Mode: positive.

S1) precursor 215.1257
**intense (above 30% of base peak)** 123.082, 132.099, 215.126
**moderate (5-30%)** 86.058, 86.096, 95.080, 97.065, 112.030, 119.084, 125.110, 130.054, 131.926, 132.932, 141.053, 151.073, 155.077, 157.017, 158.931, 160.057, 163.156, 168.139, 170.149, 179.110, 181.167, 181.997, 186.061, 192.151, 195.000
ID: Small ions: 86.096 C5H12N+. Commonly read as 86.096 (leucine or isoleucine immonium), though other structures fit. Eluted at 186 s.

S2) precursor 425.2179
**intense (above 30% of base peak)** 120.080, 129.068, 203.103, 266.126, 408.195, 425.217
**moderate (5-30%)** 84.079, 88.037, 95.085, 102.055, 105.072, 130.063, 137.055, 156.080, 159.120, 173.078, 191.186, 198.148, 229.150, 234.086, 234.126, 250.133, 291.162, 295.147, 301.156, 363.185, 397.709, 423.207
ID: Small ions: 102.055 C4H8NO2+, 95.085 C7H11+. Eluted at 190 s.

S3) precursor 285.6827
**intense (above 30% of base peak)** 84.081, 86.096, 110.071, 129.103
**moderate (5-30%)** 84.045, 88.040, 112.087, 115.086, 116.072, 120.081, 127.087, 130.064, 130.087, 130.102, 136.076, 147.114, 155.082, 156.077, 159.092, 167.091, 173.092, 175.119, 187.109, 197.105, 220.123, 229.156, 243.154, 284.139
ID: Small ions: 84.081 C5H10N+, 84.045 C4H6NO+. Commonly read as 84.081 (lysine or pipecolate immonium), though other structures fit. Eluted at 135 s.

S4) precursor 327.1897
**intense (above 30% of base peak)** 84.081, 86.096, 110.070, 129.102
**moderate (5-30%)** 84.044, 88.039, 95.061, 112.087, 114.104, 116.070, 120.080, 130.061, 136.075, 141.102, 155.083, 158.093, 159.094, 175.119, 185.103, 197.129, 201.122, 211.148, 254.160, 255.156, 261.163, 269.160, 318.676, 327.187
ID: Small ions: 141.102 C7H13N2O+, 116.070 C5H10NO2+, 110.070 C5H8N3+, 95.061 C5H7N2+, 88.039 C3H6NO2+, 86.096 C5H12N+, 84.081 C5H10N+, 84.044 C4H6NO+. Commonly read as 110.070 (histidine immonium), 86.096 (leucine or isoleucine immonium), 84.081 (lysine or pipecolate immonium), though other structures fit. Eluted at 135 s.

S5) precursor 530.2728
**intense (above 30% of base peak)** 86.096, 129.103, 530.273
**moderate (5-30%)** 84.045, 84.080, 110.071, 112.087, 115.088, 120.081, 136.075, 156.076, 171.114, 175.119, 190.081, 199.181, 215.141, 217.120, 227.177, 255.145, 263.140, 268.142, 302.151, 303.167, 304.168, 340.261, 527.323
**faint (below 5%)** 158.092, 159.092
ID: Small ions: 156.076 C6H10N3O2+, 129.103 C6H13N2O+, 120.081 C8H10N+, 110.071 C5H8N3+, 86.096 C5H12N+, 84.080 C5H10N+, 84.045 C4H6NO+. Commonly read as 120.081 (phenylalanine immonium), 110.071 (histidine immonium), 86.096 (leucine or isoleucine immonium), though other structures fit. Eluted at 151 s.

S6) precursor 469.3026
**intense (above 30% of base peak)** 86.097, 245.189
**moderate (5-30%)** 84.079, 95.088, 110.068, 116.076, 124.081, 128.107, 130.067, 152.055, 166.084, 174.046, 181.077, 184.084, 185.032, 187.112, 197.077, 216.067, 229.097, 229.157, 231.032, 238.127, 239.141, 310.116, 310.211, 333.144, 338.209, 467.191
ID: Small ions: 128.107 C7H14NO+, 86.097 C5H12N+. Commonly read as 86.097 (leucine or isoleucine immonium), though other structures fit. Eluted at 183 s.

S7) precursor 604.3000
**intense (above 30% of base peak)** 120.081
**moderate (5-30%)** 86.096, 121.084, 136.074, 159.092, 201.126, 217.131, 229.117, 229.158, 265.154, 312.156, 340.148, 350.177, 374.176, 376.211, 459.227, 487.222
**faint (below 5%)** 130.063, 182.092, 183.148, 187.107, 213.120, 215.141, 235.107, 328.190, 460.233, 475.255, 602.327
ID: Likely formula C29H41N5O9 ([M+H]+, ion C29H42N5O9+). (p = 0.74). Eluted at 174 s.
Annotated peaks: 475.255 C24H35N4O6+; 459.227 C28H31N2O4+; 350.177 C22H24NO3+; 340.148 C15H22N3O6+; 328.190 C20H26NO3+; 265.154 C14H21N2O3+; 235.107 C12H15N2O3+; 229.158 C16H21O+; 213.120 C5H17N4O5+; 182.092 C8H12N3O2+; 159.092 C10H11N2+; 120.081 C8H10N+; 86.096 C5H12N+

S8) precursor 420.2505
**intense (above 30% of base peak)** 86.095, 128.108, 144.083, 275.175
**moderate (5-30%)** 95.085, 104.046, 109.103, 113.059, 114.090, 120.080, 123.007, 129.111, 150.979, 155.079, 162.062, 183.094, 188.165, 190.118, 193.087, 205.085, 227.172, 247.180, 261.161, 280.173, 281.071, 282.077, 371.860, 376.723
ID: Best ion formula, uncertain: C22H34N3O5+. (p = 0.60). Eluted at 187 s.
Annotated peaks: 275.175 C16H23N2O2+; 261.161 C15H21N2O2+; 247.180 C15H23N2O+; 205.085 C12H13O3+; 193.087 C11H13O3+; 190.118 C7H16N3O3+; 188.165 C10H22NO2+; 120.080 C8H10N+; 114.090 C6H12NO+; 113.059 C6H9O2+; 95.085 C7H11+; 86.095 C5H12N+

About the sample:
Sample origin: Eggerthella lenta
MS platform: maXis
Preparation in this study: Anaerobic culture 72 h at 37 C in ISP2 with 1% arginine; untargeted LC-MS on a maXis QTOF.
Setting: anaerobic, 37 C
Medium: ISP2 with 1% arginine
Strain: 22C
Time: 72 h
Method: maXis
Title: UCSF E lenta cultures of 30 isolates
Accession: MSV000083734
